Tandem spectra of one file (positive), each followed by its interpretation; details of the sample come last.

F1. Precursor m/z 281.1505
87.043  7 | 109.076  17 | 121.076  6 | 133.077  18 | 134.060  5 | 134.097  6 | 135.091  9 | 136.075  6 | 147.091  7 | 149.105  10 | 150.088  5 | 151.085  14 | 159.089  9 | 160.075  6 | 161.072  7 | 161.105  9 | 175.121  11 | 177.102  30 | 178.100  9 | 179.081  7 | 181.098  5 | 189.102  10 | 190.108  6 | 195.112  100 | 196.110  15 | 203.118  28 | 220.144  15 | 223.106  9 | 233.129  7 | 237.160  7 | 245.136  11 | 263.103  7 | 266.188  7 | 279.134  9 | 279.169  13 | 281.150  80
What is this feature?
Best ion formula, uncertain: C14H21N2O4+. (p = 0.65). tR 1.1 min.
Annotated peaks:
m/z 281.150 C14H21N2O4+ (precursor)
m/z 237.160 C13H21N2O2+ (CO2 lost)
m/z 233.129 C13H17N2O2+ (CH4O2 lost)
m/z 223.106 C11H15N2O3+ (C3H6O lost)
m/z 203.118 C12H15N2O+ (C2H6O3 lost)
m/z 195.112 C10H15N2O2+ (C4H6O2 lost)
m/z 190.108 C8H16NO4+ (C6H5N lost)
m/z 189.102 C11H13N2O+ (C3H8O3 lost)
m/z 181.098 C9H13N2O2+
m/z 179.081 C9H11N2O2+
m/z 177.102 C10H13N2O+
m/z 175.121 C11H15N2+
m/z 161.105 C10H13N2+
m/z 160.075 C10H10NO+
m/z 151.085 C8H11N2O+
m/z 136.075 C8H10NO+
m/z 134.060 C8H8NO+
m/z 121.076 C7H9N2+
m/z 109.076 C6H9N2+
m/z 87.043 C4H7O2+

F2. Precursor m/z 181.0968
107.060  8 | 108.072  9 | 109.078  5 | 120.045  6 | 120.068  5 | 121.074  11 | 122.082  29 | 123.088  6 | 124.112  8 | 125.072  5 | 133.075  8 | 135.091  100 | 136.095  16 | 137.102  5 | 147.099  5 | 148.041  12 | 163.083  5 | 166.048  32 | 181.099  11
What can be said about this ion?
Composition C9H13N2O2+; not identified further. This scan alone may not settle the call. (p = 0.96). tR 2.4 min.
Annotated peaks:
m/z 133.075 C8H9N2+ (CH4O2 lost)
m/z 121.074 C7H9N2+ (C2H4O2 lost)
m/z 120.045 C7H6NO+ (C2H7NO lost)
m/z 107.060 C6H7N2+ (C3H6O2 lost)

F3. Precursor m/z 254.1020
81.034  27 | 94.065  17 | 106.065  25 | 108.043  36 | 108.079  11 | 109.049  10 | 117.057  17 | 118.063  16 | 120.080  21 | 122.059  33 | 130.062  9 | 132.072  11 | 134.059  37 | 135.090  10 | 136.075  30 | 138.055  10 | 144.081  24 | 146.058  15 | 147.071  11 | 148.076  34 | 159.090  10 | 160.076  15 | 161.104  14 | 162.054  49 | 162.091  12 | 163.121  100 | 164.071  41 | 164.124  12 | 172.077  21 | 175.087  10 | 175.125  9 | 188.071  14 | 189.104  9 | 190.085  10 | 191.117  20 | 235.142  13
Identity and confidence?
Likely formula C12H15NO5 ([M+H]+, ion C12H16NO5+). (p = 0.78). tR 2.1 min.
Annotated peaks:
m/z 190.085 C11H12NO2+ (CH2O2 + H2O lost)
m/z 188.071 C11H10NO2+ (CH6O3 lost)
m/z 164.071 C9H10NO2+ (C3H6O3 lost)
m/z 162.091 C10H12NO+ (C2H4O4 lost)
m/z 162.054 C9H8NO2+ (C3H8O3 lost)
m/z 160.076 C10H10NO+ (C2H6O4 lost)
m/z 148.076 C9H10NO+
m/z 144.081 C10H10N+
m/z 138.055 C7H8NO2+
m/z 136.075 C8H10NO+
m/z 134.059 C8H8NO+
m/z 122.059 C7H8NO+
m/z 120.080 C8H10N+
m/z 118.063 C8H8N+
m/z 108.079 C7H10N+
m/z 108.043 C6H6NO+
m/z 106.065 C7H8N+
m/z 94.065 C6H8N+
m/z 81.034 C5H5O+
Possible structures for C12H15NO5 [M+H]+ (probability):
O=Cc1ccc2n1CC1(CC(O)C(CO)O1)OC2 (15%)
O=Cc1ccc2n1CC1(CC(O)C(O)CO1)OC2 (11%)
O=Cc1ccc2n1CC1(CC2)OC(O)C(CO)O1 (6%)
not listed (68%)

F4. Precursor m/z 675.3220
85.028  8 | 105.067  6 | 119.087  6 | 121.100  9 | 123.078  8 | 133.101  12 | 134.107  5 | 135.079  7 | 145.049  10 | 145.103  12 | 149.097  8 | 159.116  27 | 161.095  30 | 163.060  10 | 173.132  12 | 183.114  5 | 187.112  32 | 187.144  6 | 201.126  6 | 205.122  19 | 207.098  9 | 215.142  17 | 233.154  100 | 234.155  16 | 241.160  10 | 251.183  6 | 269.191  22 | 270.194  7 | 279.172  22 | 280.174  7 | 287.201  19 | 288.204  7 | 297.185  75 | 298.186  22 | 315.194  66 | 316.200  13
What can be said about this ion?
Best ion formula, uncertain: C32H51O15+. (p = 0.63). tR 4.2 min.
Annotated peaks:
m/z 315.194 C20H27O3+
m/z 297.185 C20H25O2+
m/z 287.201 C19H27O2+
m/z 279.172 C20H23O+
m/z 269.191 C19H25O+
m/z 251.183 C12H27O5+
m/z 241.160 C17H21O+
m/z 233.154 C15H21O2+
m/z 215.142 C15H19O+
m/z 205.122 C13H17O2+
m/z 201.126 C14H17O+
m/z 187.112 C13H15O+
m/z 173.132 C13H17+
m/z 163.060 C6H11O5+
m/z 161.095 C11H13O+
m/z 159.116 C12H15+
m/z 145.049 C6H9O4+
m/z 133.101 C10H13+
m/z 121.100 C9H13+
m/z 85.028 C4H5O2+

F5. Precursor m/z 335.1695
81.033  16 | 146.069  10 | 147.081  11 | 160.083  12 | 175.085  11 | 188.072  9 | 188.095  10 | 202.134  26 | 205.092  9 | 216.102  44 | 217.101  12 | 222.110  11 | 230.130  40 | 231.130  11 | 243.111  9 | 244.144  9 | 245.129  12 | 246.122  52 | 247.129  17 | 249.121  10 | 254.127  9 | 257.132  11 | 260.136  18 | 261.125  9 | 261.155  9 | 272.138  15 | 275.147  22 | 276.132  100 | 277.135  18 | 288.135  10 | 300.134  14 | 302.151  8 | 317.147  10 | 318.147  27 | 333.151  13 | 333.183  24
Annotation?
Mass differences fit H2O + NH3 to 300.134, C2H4O2 to 275.147, C2H5NO2 to 260.136. Ranked ion formulas (unconfirmed): C16H23N4O4+, score 0.28. tR 2.4 min.

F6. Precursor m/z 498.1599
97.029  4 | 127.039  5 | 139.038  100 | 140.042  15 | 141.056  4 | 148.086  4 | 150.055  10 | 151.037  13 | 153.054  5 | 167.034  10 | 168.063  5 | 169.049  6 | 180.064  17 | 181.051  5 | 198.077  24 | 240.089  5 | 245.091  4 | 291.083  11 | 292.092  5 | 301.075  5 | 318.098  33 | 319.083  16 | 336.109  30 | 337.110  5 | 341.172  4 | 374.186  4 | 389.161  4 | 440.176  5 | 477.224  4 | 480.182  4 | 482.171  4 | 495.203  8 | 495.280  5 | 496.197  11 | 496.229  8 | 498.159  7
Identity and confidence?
Likely formula C22H27NO12 ([M+H]+, ion C22H28NO12+). Likely class: Flavonoids. (p = 0.89). tR 1.3 min.
Annotated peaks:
m/z 498.159 C22H28NO12+ (precursor)
m/z 318.098 C16H16NO6+
m/z 301.075 C9H17O11+
m/z 291.083 C15H15O6+
m/z 198.077 C9H12NO4+
m/z 180.064 C9H10NO3+
m/z 169.049 C8H9O4+
m/z 167.034 C8H7O4+
m/z 153.054 C8H9O3+
m/z 151.037 C8H7O3+
m/z 150.055 C8H8NO2+
m/z 139.038 C7H7O3+
m/z 127.039 C6H7O3+
m/z 97.029 C5H5O2+

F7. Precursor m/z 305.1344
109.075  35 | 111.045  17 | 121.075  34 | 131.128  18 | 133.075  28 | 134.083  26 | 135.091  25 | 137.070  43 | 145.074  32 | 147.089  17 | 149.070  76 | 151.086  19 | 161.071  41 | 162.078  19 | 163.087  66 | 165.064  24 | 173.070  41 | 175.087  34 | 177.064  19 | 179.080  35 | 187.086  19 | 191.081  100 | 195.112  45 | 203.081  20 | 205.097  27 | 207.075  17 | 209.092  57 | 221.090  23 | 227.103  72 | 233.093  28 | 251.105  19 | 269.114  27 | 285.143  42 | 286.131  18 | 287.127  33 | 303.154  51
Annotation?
Likely Deoxyfructosazine, OCC(O)C(O)Cc1cnc(C(O)C(O)C(O)CO)cn1 or a close isomer (C12H20N2O7, [M+H]+). Likely class: Diazines. (p = 0.71). tR 0.3 min.
Annotated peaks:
m/z 269.114 C12H17N2O5+ (2 H2O lost)
m/z 233.093 C12H13N2O3+ (H8O4 lost)
m/z 227.103 C10H15N2O4+ (C2H6O3 lost)
m/z 221.090 C11H13N2O3+ (CH8O4 lost)
m/z 209.092 C10H13N2O3+ (C2H8O4 lost)
m/z 207.075 C10H11N2O3+ (C2H10O4 lost)
m/z 205.097 C11H13N2O2+
m/z 203.081 C11H11N2O2+
m/z 195.112 C10H15N2O2+
m/z 191.081 C10H11N2O2+
m/z 187.086 C11H11N2O+
m/z 179.080 C9H11N2O2+
m/z 177.064 C9H9N2O2+
m/z 175.087 C10H11N2O+
m/z 173.070 C10H9N2O+
m/z 165.064 C8H9N2O2+
m/z 163.087 C9H11N2O+
m/z 161.071 C9H9N2O+
m/z 151.086 C8H11N2O+
m/z 149.070 C8H9N2O+
m/z 145.074 C9H9N2+
m/z 137.070 C7H9N2O+
m/z 133.075 C8H9N2+
m/z 121.075 C7H9N2+
m/z 111.045 C6H7O2+
m/z 109.075 C6H9N2+
Possible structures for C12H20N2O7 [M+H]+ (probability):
Deoxyfructosazine, OCC(O)C(O)Cc1cnc(C(O)C(O)C(O)CO)cn1 (18%)
OCC(O)C(O)Cc1cncc(C(O)C(O)C(O)CO)n1 (12%)
not listed (70%)

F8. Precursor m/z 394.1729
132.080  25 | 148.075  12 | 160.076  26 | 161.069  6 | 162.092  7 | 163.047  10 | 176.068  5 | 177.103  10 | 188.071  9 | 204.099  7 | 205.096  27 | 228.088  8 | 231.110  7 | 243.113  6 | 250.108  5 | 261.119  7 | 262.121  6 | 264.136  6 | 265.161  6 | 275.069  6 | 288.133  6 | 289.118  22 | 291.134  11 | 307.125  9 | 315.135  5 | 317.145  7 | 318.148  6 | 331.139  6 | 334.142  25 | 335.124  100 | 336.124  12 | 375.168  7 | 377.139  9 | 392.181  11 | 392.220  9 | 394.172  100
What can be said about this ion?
Best ion formula, uncertain: C20H25N3NaO4+. (p = 0.51). tR 2.0 min.
Annotated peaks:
m/z 394.172 C20H25N3NaO4+ (precursor)
m/z 335.124 C19H20NaO4+ (CH5N3 lost)
m/z 334.142 C19H21NNaO3+ (CH4N2O lost)
m/z 331.139 C19H20N2NaO2+ (CH5NO2 lost)
m/z 261.119 C12H18N2NaO3+
m/z 188.071 C11H10NO2+
m/z 163.047 C6H8N2NaO2+
m/z 162.092 C10H12NO+
m/z 160.076 C10H10NO+
m/z 148.075 C9H10NO+
m/z 132.080 C9H10N+

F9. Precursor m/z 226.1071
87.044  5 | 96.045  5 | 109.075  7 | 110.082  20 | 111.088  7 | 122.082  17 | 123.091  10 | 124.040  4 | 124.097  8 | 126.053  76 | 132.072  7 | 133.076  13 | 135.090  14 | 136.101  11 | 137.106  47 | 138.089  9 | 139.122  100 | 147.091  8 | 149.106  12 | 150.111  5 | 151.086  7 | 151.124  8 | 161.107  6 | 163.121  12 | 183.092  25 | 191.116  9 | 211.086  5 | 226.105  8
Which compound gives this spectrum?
Composition C11H16NO4+; not identified further. This scan alone may not settle the call. tR 1.4 min.

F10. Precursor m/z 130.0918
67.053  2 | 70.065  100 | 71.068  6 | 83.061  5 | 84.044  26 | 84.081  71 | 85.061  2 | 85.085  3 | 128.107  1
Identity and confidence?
No confident match or formula. tR 0.3 min.

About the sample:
Organism: Solanum tuberosum
MS platform: maXis
Preparation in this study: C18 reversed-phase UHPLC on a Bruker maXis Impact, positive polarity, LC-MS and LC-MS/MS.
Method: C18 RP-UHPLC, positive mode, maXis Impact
Title: Food potato 2018
Repository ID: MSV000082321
